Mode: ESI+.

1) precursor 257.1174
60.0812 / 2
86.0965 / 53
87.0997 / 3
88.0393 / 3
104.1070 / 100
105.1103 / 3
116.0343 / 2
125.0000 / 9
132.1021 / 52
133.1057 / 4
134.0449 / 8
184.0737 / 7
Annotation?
Small ions: 104.1070 C5H14NO+, 86.0965 C5H12N+. Tentative formulas, best first: C8H21N2O5S+, score 0.29. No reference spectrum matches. Elutes at 0.5 min.

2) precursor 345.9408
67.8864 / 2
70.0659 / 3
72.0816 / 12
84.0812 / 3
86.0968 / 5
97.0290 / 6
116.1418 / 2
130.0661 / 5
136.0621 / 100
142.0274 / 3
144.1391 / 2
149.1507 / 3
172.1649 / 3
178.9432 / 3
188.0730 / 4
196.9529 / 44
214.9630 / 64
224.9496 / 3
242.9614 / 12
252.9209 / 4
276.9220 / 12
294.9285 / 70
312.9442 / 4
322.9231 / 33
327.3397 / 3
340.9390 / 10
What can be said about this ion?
Reads as inorganic or metal-containing ion. Elutes at 1.2 min.

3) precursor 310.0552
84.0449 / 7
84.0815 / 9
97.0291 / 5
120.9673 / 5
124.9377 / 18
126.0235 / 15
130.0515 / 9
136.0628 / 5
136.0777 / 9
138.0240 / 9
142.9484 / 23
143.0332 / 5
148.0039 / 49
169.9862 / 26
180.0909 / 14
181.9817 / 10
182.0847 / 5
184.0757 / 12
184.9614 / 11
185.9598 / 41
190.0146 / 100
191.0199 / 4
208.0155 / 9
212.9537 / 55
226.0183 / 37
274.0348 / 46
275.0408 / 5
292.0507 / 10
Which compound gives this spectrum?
Neutral losses: 2 H2O to 274.0348, C6H10O5 to 148.0039. Small ions: 84.0815 C5H10N+, 84.0449 C4H6NO+. Formula: undetermined. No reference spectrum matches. Elutes at 0.8 min.

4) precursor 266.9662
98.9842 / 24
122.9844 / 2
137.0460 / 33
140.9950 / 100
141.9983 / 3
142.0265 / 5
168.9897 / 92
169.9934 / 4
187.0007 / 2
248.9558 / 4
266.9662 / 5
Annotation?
Likely 2,3-Bisphosphoglyceric acid, O=C(O)C(COP(=O)(O)O)OP(=O)(O)O (C3H8O10P2, [M+H]+). Class: Organic phosphonic acids and derivatives. Elutes at 0.9 min.
Structure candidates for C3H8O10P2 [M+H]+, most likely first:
2,3-Bisphosphoglyceric acid, O=C(O)C(COP(=O)(O)O)OP(=O)(O)O (75%)
1,3-Bisphosphoglyceric acid, O=C(OP(=O)(O)O)C(O)COP(=O)(O)O (9%)
(1,2-dihydroxy-3-oxo-3-phosphonooxypropyl)phosphonic acid, O=C(OP(=O)(O)O)C(O)C(O)P(=O)(O)O (3%)
not listed (13%)
Peak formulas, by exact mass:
266.9662: C3H9O10P2+ precursor
248.9558: C3H7O9P2+ (loss of H2O)
168.9897: C3H6O6P+ (loss of H3PO4)
140.9950: C2H6O5P+
98.9842: H4O4P+

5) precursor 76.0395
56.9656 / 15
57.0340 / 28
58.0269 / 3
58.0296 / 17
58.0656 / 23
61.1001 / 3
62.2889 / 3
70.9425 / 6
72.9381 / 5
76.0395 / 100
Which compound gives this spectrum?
Ion C2H6NO2+, likely [M+H]+ of C2H5NO2; structure open. Elutes at 0.8 min.

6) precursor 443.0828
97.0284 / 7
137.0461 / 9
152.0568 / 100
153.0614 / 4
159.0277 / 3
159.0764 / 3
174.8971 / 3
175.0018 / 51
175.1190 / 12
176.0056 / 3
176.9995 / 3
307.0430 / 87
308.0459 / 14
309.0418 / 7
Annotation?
Formula: undetermined. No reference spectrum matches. Elutes at 0.4 min.

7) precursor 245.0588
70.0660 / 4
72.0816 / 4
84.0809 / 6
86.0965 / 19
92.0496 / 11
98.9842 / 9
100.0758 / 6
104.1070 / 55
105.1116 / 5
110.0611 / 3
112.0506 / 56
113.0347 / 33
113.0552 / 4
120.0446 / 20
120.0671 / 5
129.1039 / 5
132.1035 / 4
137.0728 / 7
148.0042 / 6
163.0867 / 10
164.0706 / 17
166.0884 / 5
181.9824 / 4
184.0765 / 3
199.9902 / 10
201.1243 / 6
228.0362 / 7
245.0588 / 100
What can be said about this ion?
Small ions: 110.0611 C6H8NO+, 92.0496 C6H6N+, 86.0965 C5H12N+, 84.0809 C5H10N+, 72.0816 C4H10N+, 70.0660 C4H8N+. Formula: undetermined. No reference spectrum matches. Elutes at 0.7 min.

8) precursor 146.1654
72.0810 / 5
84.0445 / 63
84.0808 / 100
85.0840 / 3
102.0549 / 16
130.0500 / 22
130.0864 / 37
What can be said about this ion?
Composition C7H20N3+; not identified further. Some main peaks are unassigned, so the spectrum may be mixed. Elutes at 0.3 min.

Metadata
Source: Mus musculus
Instrument: Q-Exactive
Preparation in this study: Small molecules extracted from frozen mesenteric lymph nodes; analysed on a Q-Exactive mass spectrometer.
This injection: genotype: LDLR knockout; material: mesenteric lymph node; latitude and longitude as deposited: 32.84 N, 117.26 W; time: 6 weeks; treatment: IHH exposure in chamber; medium: high-fat diet
Title: Mouse Mesenteric Lymph Node Metabolites
Tags: Mouse, Lymph Node
Repository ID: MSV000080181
